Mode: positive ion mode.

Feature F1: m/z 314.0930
strong: 97.024 / 136.059 [C4H10NO4+ loss of C7H6N4S] / 314.092 [C11H16N5O4S+ precursor]
medium: 98.028 / 110.056 / 119.023 / 137.060 / 281.121 / 296.080 [C11H14N5O3S+ loss of H2O] / 297.094
weak: 102.089 / 109.051 / 111.031 / 117.069 / 123.043 [C7H7O2+ loss of C4H9N5O2S] / 127.082 / 136.827 / 138.050 / 251.099 / 266.084 [C10H12N5O4+ loss of CH4S] / 275.019 / 278.062 / 280.100 [C11H14N5O4+ loss of H2S] / 283.132 / 294.117 / 298.071 / 312.128 / 312.342
Annotation: Likely formula C11H15N5O4S ([M+H]+, ion C11H16N5O4S+). A better scan would help confirm this. Eluted at 2.7 min.
Ranked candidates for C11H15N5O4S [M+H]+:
  0.15 5'-Deoxy-5'-(methylsulfinyl)adenosine, C[S+]([O-])CC1OC(n2cnc3c(N)ncnc32)C(O)C1O
  0.06 Nc1ncnc2c1ncn2C1OC(COCS)C(O)C1O
  0.03 CSC1(n2cnc3c(N)ncnc32)OC(CO)C(O)C1O
  0.76 other

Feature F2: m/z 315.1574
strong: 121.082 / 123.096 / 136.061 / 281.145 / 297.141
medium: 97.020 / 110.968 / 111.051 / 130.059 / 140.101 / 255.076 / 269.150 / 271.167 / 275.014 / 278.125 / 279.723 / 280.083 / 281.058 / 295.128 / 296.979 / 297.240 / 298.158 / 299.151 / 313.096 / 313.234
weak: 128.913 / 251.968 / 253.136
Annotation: Precursor loses CO2 to 271.167, CH2O2 to 269.150. Eluted at 2.9 min.

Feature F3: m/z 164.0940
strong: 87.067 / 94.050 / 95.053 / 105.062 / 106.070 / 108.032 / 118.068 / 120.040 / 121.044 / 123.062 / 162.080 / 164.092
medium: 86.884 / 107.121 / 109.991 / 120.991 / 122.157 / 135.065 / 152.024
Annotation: Best ion formula, uncertain: C7H10N5+. Much of the strong signal is not assigned to this ion. Eluted at 3.0 min.

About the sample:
Organism or sample type: Bacteria (unidentified marine isolate)
Mass spectrometer: micrOTOF-Q II
Study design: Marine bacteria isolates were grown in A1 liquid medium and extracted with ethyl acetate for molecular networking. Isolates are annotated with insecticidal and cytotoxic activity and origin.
Sample metadata: material: bacterial culture extract; extract: ethyl acetate; method: C18 reverse phase, ESI positive, micrOTOF-Q II; medium: A1 liquid medium; insecticidal activity class: C
Dataset: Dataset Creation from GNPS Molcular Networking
Tags: Marine, Bacteria
